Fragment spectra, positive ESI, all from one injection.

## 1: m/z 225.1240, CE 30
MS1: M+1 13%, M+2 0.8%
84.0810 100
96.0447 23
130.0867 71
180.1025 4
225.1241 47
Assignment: The ion is C11H17N2O3+. Likely class: Carboxylic acids and derivatives. Confidence 1.00. Elutes at 9.4 min.
Candidates, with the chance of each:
- 2-amino-6-(3-hydroxypyridin-1-ium-1-yl)hexanoic acid, NC(CCCC[n+]1cccc(O)c1)C(=O)O as [M]+ (30%)
- NC(CCCCn1ccc(=O)cc1)C(=O)O as [M+H]+ (in silico) (4%)
- not listed (66%)
Peaks:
- 84.0810: C5H10N+
- 96.0447: C5H6NO+
- 130.0867: C6H12NO2+ (loss of C5H5NO)
- 225.1241: C11H17N2O3+ precursor

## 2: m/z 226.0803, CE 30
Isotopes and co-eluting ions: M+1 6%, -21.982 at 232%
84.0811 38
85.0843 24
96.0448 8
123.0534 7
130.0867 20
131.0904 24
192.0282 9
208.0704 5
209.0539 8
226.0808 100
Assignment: C7H13N3NaO4+; most likely C7H13N3O4 as [M+Na]+. No structure assigned. Likely class: Carboxylic acids and derivatives. A better scan would help confirm this. Confidence 0.93. Elutes at 9.4 min.
Candidates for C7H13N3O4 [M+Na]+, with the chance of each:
- Glycyl-L-glutamine, NCC(=O)NC(CCC(N)=O)C(=O)O (20%)
- NC(=O)CCC(N)C(=O)NCC(=O)O (17%)
- not listed (63%)
Peaks:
- 84.0811: C5H10N+
- 96.0448: C5H6NO+
- 123.0534: C4H8N2NaO+
- 130.0867: C6H12NO2+ (loss of CHN2NaO2)
- 208.0704: C7H11N3NaO3+ (loss of H2O)
- 209.0539: C7H10N2NaO4+ (loss of NH3)
- 226.0808: C7H13N3NaO4+ precursor

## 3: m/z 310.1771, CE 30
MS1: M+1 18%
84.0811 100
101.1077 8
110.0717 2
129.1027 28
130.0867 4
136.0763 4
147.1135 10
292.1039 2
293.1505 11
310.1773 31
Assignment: [M+H]+ of C15H23N3O4; a weak lead is H-Lys-Tyr-OH, NCCCCC(N)C(=O)NC(Cc1ccc(O)cc1)C(=O)O or something close to it. Likely class: Carboxylic acids and derivatives. Confidence 0.57. Elutes at 9.4 min.
Candidates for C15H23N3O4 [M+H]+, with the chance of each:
- H-Lys-Tyr-OH, NCCCCC(N)C(=O)NC(Cc1ccc(O)cc1)C(=O)O (57%)
- tyrosyllysine, NCCCCC(NC(=O)C(N)Cc1ccc(O)cc1)C(=O)O (7%)
- not listed (36%)
Peaks:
- 84.0811: C5H10N+
- 101.1077: C5H13N2+
- 129.1027: C6H13N2O+
- 147.1135: C6H15N2O2+
- 293.1505: C15H21N2O4+ (loss of NH3)
- 310.1773: C15H24N3O4+ precursor

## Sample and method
MS platform: Thermo Q Exactive Plus Orbitrap
Run type: pooled QC
Method: HILIC, positive mode
Sample metadata: material: Jejunum
Project: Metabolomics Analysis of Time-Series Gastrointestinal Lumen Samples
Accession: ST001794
